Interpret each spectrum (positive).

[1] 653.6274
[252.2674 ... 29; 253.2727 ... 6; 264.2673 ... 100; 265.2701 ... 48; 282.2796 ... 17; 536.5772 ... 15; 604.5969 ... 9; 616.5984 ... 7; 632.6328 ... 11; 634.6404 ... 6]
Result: A weak lead: Cer 41:1;O3, C41H81NO4, [M+H]+. The selected precursor is its M+1 isotope peak. (p = 0.66). Elutes at 12.4 min.

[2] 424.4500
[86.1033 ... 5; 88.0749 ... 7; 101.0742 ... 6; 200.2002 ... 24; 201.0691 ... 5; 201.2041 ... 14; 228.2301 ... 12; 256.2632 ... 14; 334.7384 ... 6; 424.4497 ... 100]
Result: Tentative composition C28H58NO+. A better scan would help confirm this. Elutes at 12.8 min.

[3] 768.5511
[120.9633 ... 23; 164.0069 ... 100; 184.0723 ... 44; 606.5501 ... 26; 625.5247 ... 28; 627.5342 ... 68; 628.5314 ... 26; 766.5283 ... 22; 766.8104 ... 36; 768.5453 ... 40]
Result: Tentative composition C41H80NNaO8P+. Likely class: Glycerophospholipids. (p = 0.61). Elutes at 11.2 min.
Peak formulas, by exact mass: 768.5453 = C41H80NNaO8P+ (precursor); 628.5314 = C40H70NO4+ loss of CH10NaO4P

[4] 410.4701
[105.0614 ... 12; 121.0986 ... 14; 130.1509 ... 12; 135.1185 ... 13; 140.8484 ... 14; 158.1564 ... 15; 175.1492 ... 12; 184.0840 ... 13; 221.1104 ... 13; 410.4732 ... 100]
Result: Tentative composition C28H60N+. A better scan would help confirm this. Much of the strong signal is not assigned to this ion. Elutes at 13.0 min.

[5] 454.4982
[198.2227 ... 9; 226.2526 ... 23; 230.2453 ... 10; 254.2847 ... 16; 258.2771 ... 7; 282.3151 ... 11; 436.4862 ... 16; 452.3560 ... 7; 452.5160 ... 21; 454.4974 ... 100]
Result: Tentative composition C30H64NO+. Elutes at 12.6 min.

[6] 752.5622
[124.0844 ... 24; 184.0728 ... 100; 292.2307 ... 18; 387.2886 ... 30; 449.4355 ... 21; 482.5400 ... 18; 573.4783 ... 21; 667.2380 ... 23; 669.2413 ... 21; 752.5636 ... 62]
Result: Tentative composition C43H79NO7P+. Elutes at 11.5 min.
Peak formulas, by exact mass: 752.5636 = C43H79NO7P+ (precursor); 449.4355 = C30H57O2+; 387.2886 = C25H39O3+

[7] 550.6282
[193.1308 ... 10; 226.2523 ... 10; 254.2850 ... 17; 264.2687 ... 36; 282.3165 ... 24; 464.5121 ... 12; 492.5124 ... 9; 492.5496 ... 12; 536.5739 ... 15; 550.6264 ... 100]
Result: Tentative composition C38H80N+. Elutes at 11.0 min.

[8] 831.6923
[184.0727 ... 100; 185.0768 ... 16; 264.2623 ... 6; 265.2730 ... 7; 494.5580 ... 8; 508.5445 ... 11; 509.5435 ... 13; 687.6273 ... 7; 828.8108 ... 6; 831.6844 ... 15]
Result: A weak lead: SM 42:1;O3, C47H95N2O7P, [M+H]+. (p = 0.58). Elutes at 12.8 min.
Peak formulas, by exact mass: 831.6844 = C47H96N2O7P+ (precursor); 508.5445 = C34H70NO+

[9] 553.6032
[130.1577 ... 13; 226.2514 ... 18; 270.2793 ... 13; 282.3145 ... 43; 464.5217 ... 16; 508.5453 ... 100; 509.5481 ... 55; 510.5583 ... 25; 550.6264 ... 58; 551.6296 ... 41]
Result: Neutral losses: C2H7N to 508.5453. Elutes at 12.5 min.

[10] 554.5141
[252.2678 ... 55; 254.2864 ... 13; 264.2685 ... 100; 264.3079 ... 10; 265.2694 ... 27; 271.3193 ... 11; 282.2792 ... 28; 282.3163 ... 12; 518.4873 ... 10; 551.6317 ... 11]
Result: Probably Cer 34:1;O3, C34H67NO4, as [M+H]+. (p = 0.75). Elutes at 12.1 min.
Peak formulas, by exact mass: 282.3163 = C19H40N+; 282.2792 = C18H36NO+; 264.2685 = C18H34N+; 252.2678 = C17H34N+

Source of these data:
Species named by the depositors: Pseudomonas aeruginosa group
Instrument: maXis
Study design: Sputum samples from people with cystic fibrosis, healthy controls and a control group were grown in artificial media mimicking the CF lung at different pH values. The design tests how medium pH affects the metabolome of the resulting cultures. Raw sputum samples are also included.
Material: sputum culture in artificial CF medium
Setting: pH 6
Study: WinCF pH Experiments
